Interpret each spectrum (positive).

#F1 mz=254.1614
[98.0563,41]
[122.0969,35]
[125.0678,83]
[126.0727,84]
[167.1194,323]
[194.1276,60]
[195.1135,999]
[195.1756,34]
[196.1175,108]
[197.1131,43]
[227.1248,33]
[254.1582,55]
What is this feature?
[M+H]+ of C11H19N5O2; a weak lead is Verpacamide A, NC(N)=NCCCC1NC(=O)C2CCCN2C1=O or something close to it. Likely class: Carboxylic acids and derivatives. This scan alone may not settle the call. (p = 0.62). tR 26 s.
Chance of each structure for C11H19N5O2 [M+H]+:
Verpacamide A, NC(N)=NCCCC1NC(=O)C2CCCN2C1=O (62%)
not listed (38%)
Annotated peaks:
195.1135 C10H15N2O2+

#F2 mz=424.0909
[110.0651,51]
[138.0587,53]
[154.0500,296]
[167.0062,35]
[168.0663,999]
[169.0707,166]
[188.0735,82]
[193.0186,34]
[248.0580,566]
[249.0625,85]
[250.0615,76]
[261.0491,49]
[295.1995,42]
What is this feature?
Precursor loses C6H8O6 to 248.0580. Small ions: 168.0663 C8H10NO3+. tR 49 s.

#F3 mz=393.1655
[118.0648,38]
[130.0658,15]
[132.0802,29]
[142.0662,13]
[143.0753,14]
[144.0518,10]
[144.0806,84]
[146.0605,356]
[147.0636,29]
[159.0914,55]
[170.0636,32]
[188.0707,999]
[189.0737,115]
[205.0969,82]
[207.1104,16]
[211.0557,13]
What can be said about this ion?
Small ions: 159.0914 C10H11N2+, 144.0806 C10H10N+. tR 53 s.

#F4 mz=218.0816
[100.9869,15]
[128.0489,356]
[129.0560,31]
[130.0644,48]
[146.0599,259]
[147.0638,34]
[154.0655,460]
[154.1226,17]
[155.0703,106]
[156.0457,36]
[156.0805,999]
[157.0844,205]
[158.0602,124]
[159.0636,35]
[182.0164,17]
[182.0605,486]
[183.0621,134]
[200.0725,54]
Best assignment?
Tentatively 3-hydroxy-3-quinolin-2-ylpropanoic acid, O=C(O)CC(O)c1ccc2ccccc2n1 (C12H11NO3, [M+H]+). (p = 0.68). tR 66 s.
Chance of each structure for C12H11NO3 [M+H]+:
3-hydroxy-3-quinolin-2-ylpropanoic acid, O=C(O)CC(O)c1ccc2ccccc2n1 (68%)
not listed (32%)
Annotated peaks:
128.0489 C9H6N+
130.0644 C9H8N+
146.0599 C9H8NO+
154.0655 C11H8N+
156.0805 C11H10N+
158.0602 C10H8NO+
182.0605 C12H8NO+

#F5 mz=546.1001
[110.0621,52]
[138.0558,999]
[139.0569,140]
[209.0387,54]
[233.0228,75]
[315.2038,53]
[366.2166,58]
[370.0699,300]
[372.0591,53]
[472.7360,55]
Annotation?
Precursor loses C6H8O6 to 370.0699. Small ions: 138.0558 C7H8NO2+. tR 160 s.

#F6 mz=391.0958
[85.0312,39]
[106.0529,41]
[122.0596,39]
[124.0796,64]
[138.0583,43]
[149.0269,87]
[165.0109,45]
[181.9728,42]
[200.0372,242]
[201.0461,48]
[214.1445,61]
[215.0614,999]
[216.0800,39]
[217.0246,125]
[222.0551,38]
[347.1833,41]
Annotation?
Ranked ion formulas (unconfirmed): C18H19N2O6S+, score 0.66. Top candidate: [M+H]+ of C18H18N2O6S. Under C18H19N2O6S+: peaks explained: 149.0269 C5H9O3S+, 138.0583 C4H12NO2S+. tR 164 s.

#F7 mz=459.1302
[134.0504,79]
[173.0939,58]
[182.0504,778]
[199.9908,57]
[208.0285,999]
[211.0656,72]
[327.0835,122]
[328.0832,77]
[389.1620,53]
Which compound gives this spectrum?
Likely CSc1nc(NC(=O)NC(C(=O)O)C(C)O)c2ncn(C3OC(CO)C(O)C3O)c2n1 (C16H22N6O8S, [M+H]+). Likely class: Purine nucleosides. (p = 0.73). tR 167 s.
Chance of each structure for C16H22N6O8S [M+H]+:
CSc1nc(NC(=O)NC(C(=O)O)C(C)O)c2ncn(C3OC(CO)C(O)C3O)c2n1 (73%)
not listed (27%)
Annotated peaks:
182.0504 C6H8N5S+
211.0656 C8H11N4OS+
328.0832 C9H18N3O8S+

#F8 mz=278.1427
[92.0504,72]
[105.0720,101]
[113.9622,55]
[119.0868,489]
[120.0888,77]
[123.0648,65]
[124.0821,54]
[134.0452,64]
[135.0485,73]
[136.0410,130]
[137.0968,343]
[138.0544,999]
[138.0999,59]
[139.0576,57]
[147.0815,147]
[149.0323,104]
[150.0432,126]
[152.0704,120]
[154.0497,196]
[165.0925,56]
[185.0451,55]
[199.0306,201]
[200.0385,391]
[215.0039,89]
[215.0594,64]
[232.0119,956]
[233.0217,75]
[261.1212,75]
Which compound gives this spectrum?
Small ions: 92.0504 C6H6N+. tR 179 s.

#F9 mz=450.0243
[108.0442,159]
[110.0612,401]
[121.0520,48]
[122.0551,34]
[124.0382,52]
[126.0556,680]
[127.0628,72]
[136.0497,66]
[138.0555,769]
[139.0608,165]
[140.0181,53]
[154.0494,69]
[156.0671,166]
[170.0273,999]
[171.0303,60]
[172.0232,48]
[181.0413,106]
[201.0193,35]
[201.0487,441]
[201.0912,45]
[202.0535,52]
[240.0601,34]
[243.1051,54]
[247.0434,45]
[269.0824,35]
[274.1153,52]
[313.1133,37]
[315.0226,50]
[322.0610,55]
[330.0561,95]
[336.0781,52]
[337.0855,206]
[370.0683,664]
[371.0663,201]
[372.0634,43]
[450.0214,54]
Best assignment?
Tentative composition C15H14F2N3O7S2+. Likely class: Benzimidazoles. (p = 0.67). tR 184 s.
Annotated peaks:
108.0442 C6H6NO+
110.0612 C3H9FNO2+
140.0181 C3H7FNO2S+
201.0912 C13H13O2+
336.0781 C15H12F2N3O4+
337.0855 C15H14FN2O6+
370.0683 C15H14F2N3O4S+
372.0634 C14H12F2N3O7+
450.0214 C15H14F2N3O7S2+ (precursor)

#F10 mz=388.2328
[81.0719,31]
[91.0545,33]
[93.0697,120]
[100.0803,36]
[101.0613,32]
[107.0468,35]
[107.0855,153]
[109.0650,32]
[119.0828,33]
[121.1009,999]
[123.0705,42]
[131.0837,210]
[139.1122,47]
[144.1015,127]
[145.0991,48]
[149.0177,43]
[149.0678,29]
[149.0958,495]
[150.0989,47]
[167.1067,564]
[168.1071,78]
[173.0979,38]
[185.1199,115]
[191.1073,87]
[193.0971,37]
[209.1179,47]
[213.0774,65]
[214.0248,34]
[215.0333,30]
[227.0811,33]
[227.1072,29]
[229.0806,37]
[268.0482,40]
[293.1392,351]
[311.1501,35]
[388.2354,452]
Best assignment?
A weak lead: CAR 12:2;O3, C19H33NO7, [M+H]+. (p = 0.53). tR 197 s.
Annotated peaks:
93.0697 C7H9+
107.0855 C8H11+
121.1009 C9H13+
139.1122 C9H15O+
144.1015 C7H14NO2+
149.0958 C10H13O+
167.1067 C10H15O2+
185.1199 C13H15N+•
191.1073 C12H15O2+
209.1179 C12H17O3+
213.0774 C10H13O5+
293.1392 C16H21O5+
388.2354 C19H34NO7+ (precursor)

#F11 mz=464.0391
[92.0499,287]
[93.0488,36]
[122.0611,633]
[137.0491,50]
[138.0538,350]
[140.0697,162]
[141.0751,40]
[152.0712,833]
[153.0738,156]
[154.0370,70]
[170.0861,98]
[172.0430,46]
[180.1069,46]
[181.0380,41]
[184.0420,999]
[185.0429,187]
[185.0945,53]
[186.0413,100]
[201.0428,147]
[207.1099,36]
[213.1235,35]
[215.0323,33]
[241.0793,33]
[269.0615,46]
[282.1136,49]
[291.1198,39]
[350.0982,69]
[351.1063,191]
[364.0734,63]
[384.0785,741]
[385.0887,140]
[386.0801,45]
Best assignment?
Small ions: 152.0712 C8H10NO2+, 122.0611 C7H8NO+, 92.0499 C6H6N+. tR 199 s.

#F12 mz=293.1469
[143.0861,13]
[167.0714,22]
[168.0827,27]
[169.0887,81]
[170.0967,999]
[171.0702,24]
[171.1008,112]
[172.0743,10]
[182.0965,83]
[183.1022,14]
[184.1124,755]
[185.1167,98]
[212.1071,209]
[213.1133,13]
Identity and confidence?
The ion is C13H22N2NaO4+. Another ion of the same compound would help confirm this. tR 204 s.

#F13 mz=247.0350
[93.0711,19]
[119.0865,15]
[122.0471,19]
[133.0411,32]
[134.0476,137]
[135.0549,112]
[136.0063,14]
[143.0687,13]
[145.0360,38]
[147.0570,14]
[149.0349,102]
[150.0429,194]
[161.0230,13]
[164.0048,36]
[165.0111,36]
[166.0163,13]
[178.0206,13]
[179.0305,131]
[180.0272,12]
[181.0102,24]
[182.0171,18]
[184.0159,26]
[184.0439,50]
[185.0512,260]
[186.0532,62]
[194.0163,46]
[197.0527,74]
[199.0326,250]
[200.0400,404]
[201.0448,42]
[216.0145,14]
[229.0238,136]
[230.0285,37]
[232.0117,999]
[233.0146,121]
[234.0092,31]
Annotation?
Precursor loses H2O to 229.0238, CH4S to 199.0326. tR 206 s.

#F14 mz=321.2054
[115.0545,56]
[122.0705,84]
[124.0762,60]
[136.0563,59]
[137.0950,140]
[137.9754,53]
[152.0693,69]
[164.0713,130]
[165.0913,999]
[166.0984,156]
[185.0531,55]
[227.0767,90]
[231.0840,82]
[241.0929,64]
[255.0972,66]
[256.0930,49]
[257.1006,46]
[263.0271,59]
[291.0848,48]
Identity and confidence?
Small ions: 115.0545 C9H7+. Ranked ion formulas (unconfirmed): C19H29O4+, score 0.09. tR 222 s.

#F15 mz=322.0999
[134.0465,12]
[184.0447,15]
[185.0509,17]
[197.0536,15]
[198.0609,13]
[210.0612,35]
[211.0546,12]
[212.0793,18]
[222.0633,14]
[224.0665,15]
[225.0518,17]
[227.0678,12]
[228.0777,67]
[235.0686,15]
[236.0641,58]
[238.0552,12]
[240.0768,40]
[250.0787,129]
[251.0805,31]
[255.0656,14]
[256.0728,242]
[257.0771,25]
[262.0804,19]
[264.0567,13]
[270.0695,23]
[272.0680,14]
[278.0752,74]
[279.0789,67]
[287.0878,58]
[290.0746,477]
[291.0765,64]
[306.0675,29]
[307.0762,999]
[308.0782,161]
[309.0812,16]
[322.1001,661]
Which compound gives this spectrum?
Likely formula C15H13F2N3O3 ([M+H]+, ion C15H14F2N3O3+). (p = 0.87). tR 236 s.
Annotated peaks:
236.0641 C11H8F2N3O+
240.0768 C13H10N3O2+
256.0728 C13H10N3O3+
290.0746 C14H10F2N3O2+
307.0762 C14H11F2N3O3+•
322.1001 C15H14F2N3O3+ (precursor)

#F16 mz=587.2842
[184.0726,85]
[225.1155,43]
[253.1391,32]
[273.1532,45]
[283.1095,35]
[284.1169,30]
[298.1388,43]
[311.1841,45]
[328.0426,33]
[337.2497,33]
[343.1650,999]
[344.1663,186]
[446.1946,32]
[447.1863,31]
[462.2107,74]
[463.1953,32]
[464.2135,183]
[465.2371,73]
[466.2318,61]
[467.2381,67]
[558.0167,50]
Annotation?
Likely formula C33H38N4O6 ([M+H]+, ion C33H39N4O6+). Likely class: Tetrapyrroles and derivatives. (p = 0.75). tR 251 s.
Chance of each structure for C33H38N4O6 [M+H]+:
C=CC1=C(C)C(Cc2[nH]c(C=C3N=C(CC4NC(=O)C(C)=C4C=C)C(C)=C3CCC(=O)O)c(CCC(=O)O)c2C)NC1=O (in silico) (12%)
not listed (88%)
Annotated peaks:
184.0726 C7H10N3O3+
298.1388 C13H20N3O5+
343.1650 C19H23N2O4+
465.2371 C27H33N2O5+
466.2318 C26H32N3O5+

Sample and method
Source: Homo sapiens
Mass spectrometer: maXis
Material: plasma
Data set: S aureus infection biomarkers
Repository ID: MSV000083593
